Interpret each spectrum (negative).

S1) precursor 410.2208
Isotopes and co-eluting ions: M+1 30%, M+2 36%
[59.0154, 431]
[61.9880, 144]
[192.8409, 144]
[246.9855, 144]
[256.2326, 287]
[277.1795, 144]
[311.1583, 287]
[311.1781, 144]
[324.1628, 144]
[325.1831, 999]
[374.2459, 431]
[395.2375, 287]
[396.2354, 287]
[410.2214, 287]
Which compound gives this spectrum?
Ion formula probably C21H33ClN3O3-. Another ion of the same compound would help confirm this. RT 0.5 min.

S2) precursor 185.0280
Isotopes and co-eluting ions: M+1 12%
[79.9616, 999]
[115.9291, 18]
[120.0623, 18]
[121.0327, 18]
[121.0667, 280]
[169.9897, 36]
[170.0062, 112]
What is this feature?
Ion formula probably C8H9O3S-. Another ion of the same compound would help confirm this. Some main peaks are unassigned, so the spectrum may be mixed. RT 0.5 min.

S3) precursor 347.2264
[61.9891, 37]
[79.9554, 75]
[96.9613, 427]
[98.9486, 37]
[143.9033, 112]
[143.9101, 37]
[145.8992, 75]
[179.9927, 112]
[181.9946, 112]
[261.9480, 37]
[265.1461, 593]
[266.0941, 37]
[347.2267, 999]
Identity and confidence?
Candidate ion formulas, none certain: C18H35O4S- 0.10. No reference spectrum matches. The spectrum may be mixed. RT 0.4 min.

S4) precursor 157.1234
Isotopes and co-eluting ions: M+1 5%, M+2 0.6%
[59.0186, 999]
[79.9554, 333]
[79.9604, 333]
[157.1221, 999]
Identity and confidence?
Ion formula probably C9H17O2-. Some main peaks are unassigned, so the spectrum may be mixed. RT 0.6 min.

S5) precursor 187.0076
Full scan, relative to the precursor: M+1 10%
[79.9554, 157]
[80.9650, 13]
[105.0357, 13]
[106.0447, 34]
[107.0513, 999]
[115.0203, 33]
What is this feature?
[M-H]- of C7H8O4S, probably p-Cresol sulfate, Cc1ccc(OS(=O)(=O)O)cc1. Likely class: Organic sulfuric acids and derivatives. RT 0.4 min.
Structure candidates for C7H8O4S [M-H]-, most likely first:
  p-Cresol sulfate, Cc1ccc(OS(=O)(=O)O)cc1: 73%
  o-cresol sulfate, Cc1ccccc1OS(=O)(=O)O: 5%
  not listed: 22%
Peak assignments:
  m/z 107.0513 C7H7O- (*Oc1ccc(C)cc1)

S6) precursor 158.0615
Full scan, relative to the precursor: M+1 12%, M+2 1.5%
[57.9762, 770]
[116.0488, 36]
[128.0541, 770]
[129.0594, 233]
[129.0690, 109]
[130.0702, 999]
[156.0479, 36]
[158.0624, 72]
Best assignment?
Likely formula C10H9NO ([M-H]-, ion C10H8NO-). RT 0.5 min.

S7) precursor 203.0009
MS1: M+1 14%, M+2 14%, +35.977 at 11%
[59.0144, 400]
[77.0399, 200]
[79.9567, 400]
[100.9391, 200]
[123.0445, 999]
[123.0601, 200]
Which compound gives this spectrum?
Likely formula C7H8O5S ([M-H]-, ion C7H7O5S-). Likely class: Organic sulfuric acids and derivatives. A better scan would help confirm this. RT 0.3 min.
Structure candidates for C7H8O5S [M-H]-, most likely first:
  2-Methoxyphenol sulfate, COc1ccccc1OS(=O)(=O)O: 23%
  3-Methoxyphenol sulfate, COc1cccc(OS(=O)(=O)O)c1: 7%
  not listed: 70%
Peak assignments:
  m/z 59.0144 C2H3O2-
  m/z 77.0399 C6H5-
  m/z 123.0445 C7H7O2-

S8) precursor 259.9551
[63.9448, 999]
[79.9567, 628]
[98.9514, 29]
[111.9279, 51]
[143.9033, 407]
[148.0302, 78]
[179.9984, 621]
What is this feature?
Likely inorganic or metal-containing ion. RT 0.3 min.

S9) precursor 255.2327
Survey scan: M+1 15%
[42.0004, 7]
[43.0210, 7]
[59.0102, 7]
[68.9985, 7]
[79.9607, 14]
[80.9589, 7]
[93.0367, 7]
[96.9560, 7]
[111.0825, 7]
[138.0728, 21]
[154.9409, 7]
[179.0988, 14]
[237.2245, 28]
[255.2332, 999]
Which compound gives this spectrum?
Ion formula C16H31O2-; adduct and structure open. A better scan would help confirm this. RT 0.5 min.

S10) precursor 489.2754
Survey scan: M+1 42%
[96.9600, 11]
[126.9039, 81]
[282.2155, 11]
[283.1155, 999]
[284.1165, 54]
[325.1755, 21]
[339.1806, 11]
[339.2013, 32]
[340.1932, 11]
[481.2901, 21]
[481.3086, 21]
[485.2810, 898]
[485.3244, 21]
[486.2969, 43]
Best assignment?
Ion formula C28H42O5P-; adduct and structure open. A better scan would help confirm this. Some main peaks are unassigned, so the spectrum may be mixed. RT 0.4 min.

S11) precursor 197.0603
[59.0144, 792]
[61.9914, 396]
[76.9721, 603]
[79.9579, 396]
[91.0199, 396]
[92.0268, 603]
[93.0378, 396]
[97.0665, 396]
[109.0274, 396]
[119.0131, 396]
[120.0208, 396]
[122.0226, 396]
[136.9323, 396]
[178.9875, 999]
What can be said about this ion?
Losses from the precursor: C6H6 to 119.0131. Fragments with one fitting formula: 59.0144 C2H3O2-. Formula: undetermined. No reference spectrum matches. The spectrum may be mixed. RT 0.2 min.

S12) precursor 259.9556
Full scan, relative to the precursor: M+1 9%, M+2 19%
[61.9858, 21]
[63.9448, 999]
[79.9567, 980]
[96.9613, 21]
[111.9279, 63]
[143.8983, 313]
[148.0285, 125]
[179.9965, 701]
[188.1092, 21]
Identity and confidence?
Likely inorganic or metal-containing ion. RT 0.4 min.

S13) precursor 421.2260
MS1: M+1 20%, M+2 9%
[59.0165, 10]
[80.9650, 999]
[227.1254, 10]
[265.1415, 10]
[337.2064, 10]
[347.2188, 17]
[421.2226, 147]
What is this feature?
[M-H]- of C20H38O7S; best candidate, uncertain: Docusate, CCCCC(CC)COC(=O)CC(C(=O)OCC(CC)CCCC)S(=O)(=O)O. Likely class: Fatty Acyls. RT 0.4 min.
Structure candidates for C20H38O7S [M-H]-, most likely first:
  Docusate, CCCCC(CC)COC(=O)CC(C(=O)OCC(CC)CCCC)S(=O)(=O)O: 52%
  CC(COC(=O)CC(C(=O)OCC(C)CC(C)(C)C)S(=O)(=O)O)CC(C)(C)C: 9%
  1,4-dioctoxy-1,4-dioxobutane-2-sulfonic acid, CCCCCCCCOC(=O)CC(C(=O)OCCCCCCCC)S(=O)(=O)O: 8%
  1,4-di(octan-4-yloxy)-1,4-dioxobutane-2-sulfonic acid, CCCCC(CCC)OC(=O)CC(C(=O)OC(CCC)CCCC)S(=O)(=O)O: 5%
  1,4-di(octan-2-yloxy)-1,4-dioxobutane-2-sulfonic acid, CCCCCCC(C)OC(=O)CC(C(=O)OC(C)CCCCCC)S(=O)(=O)O: 4%
  not listed: 22%
Peak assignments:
  m/z 80.9650 HO3S-
  m/z 421.2226 C20H37O7S- precursor

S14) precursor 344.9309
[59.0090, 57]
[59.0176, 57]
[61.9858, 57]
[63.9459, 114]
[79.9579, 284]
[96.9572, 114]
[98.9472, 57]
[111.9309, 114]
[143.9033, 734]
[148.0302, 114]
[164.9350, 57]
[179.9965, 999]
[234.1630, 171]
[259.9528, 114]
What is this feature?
Likely inorganic or metal-containing ion. RT 0.4 min.

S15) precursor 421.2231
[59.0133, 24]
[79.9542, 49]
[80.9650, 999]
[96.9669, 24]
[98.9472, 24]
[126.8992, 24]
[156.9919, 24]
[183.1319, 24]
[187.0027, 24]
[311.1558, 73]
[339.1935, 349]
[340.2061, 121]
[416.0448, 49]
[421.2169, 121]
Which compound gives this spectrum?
Likely formula C20H38O7S ([M-H]-, ion C20H37O7S-). Likely class: Fatty Acyls. A better scan would help confirm this. RT 0.4 min.
Structure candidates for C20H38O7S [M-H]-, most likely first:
  Docusate, CCCCC(CC)COC(=O)CC(C(=O)OCC(CC)CCCC)S(=O)(=O)O: 30%
  CC(COC(=O)CC(C(=O)OCC(C)CC(C)(C)C)S(=O)(=O)O)CC(C)(C)C: 8%
  1,4-dioctoxy-1,4-dioxobutane-2-sulfonic acid, CCCCCCCCOC(=O)CC(C(=O)OCCCCCCCC)S(=O)(=O)O: 7%
  1,4-di(octan-4-yloxy)-1,4-dioxobutane-2-sulfonic acid, CCCCC(CCC)OC(=O)CC(C(=O)OC(CCC)CCCC)S(=O)(=O)O: 4%
  1,4-di(octan-2-yloxy)-1,4-dioxobutane-2-sulfonic acid, CCCCCCC(C)OC(=O)CC(C(=O)OC(C)CCCCCC)S(=O)(=O)O: 3%
  not listed: 48%
Peak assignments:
  m/z 80.9650 HO3S-
  m/z 311.1558 C13H27O6S-

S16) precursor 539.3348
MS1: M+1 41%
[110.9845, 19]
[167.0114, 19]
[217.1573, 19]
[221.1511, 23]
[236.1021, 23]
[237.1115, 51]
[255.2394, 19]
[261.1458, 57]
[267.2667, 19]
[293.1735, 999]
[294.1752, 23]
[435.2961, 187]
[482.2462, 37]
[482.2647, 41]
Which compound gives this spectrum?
Ion formula probably C33H47O6-. Another ion of the same compound would help confirm this. RT 0.6 min.
Peak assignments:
  m/z 237.1115 C13H17O4-
  m/z 293.1735 C17H25O4-

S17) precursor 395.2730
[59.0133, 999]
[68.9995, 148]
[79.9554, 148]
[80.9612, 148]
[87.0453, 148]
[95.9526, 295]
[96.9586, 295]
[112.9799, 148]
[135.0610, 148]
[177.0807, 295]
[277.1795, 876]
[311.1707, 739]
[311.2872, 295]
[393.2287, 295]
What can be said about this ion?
Fragments with one fitting formula: 87.0453 C4H7O2-, 59.0133 C2H3O2-. Formula: undetermined. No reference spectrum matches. RT 0.5 min.

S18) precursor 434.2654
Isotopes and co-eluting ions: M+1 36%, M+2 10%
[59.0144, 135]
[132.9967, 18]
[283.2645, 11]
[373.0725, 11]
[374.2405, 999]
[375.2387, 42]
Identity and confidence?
Ion formula probably C23H36N3O5-. A better scan would help confirm this. Some main peaks are unassigned, so the spectrum may be mixed. RT 0.5 min.

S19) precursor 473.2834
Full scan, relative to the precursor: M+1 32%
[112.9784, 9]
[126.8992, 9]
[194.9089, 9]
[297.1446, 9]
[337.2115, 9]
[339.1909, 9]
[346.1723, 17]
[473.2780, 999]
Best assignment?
Ion formula probably C28H42O4P-. A better scan would help confirm this. RT 0.5 min.

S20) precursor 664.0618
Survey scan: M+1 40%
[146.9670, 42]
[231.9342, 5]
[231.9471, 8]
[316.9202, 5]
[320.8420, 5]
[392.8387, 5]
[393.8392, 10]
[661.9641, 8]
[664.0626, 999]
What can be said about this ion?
Likely inorganic or metal-containing ion. RT 0.3 min.

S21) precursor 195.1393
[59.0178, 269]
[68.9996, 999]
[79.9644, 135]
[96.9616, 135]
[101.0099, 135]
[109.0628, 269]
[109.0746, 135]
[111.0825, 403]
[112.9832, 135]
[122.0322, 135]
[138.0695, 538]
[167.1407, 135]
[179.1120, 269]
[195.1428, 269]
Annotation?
Likely formula C12H20O2 ([M-H]-, ion C12H19O2-). A better scan would help confirm this. RT 0.5 min.
Peak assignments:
  m/z 68.9996 C3HO2-
  m/z 111.0825 C7H11O-

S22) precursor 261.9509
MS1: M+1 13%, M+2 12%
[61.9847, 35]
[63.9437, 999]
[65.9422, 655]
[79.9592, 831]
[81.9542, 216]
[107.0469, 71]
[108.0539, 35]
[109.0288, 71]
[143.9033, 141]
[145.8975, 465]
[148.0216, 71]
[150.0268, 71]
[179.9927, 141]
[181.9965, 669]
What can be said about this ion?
Likely inorganic or metal-containing ion. RT 0.4 min.

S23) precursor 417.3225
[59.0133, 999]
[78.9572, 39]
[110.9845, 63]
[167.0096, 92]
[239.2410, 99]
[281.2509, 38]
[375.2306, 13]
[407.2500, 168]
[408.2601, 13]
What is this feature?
Ion formula probably C23H45O6-. A better scan would help confirm this. RT 0.6 min.
Peak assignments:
  m/z 59.0133 C2H3O2-

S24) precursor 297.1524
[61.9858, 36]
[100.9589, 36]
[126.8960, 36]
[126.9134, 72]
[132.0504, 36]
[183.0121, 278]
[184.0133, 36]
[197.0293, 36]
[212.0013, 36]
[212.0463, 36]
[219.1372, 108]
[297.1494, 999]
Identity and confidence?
Candidate ion formulas, none certain: C16H25O3S- 0.34. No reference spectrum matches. RT 0.4 min.

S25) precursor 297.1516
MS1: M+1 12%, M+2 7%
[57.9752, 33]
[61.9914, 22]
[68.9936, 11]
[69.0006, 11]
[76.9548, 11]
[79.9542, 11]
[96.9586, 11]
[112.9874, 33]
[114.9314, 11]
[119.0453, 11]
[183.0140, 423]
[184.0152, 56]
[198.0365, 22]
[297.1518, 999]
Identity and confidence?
Ion formula C16H25O3S-; adduct and structure open. A better scan would help confirm this. RT 0.5 min.

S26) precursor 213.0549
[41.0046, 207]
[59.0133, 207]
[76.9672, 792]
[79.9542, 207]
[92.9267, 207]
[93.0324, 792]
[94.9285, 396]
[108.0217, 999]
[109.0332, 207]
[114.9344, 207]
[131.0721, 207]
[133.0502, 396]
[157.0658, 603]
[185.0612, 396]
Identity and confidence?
Ion formula C13H9O3-; adduct and structure open. Some main peaks are unassigned, so the spectrum may be mixed. The spectrum may be mixed. RT 0.1 min.

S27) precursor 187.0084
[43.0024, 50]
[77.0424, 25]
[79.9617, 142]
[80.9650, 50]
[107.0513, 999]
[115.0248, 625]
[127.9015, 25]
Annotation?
Losses from the precursor: SO3 to 107.0513. Fragments with one fitting formula: 107.0513 C7H7O-. Formula: undetermined. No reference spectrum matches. RT 0.4 min.

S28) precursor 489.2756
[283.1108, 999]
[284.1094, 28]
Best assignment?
Likely formula C28H43O5P ([M-H]-, ion C28H42O5P-). RT 0.3 min.
Peak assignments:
  m/z 283.1108 C14H20O4P-

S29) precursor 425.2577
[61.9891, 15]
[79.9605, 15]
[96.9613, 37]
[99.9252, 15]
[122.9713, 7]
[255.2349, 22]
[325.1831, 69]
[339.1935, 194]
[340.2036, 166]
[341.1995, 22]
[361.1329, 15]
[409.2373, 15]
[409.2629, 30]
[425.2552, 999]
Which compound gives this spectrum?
Ion formula C20H41O7S-; adduct and structure open. A better scan would help confirm this. RT 0.4 min.

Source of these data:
Organism: Homo sapiens
Instrument: ABI Sciex 6600 TripleTOF
Run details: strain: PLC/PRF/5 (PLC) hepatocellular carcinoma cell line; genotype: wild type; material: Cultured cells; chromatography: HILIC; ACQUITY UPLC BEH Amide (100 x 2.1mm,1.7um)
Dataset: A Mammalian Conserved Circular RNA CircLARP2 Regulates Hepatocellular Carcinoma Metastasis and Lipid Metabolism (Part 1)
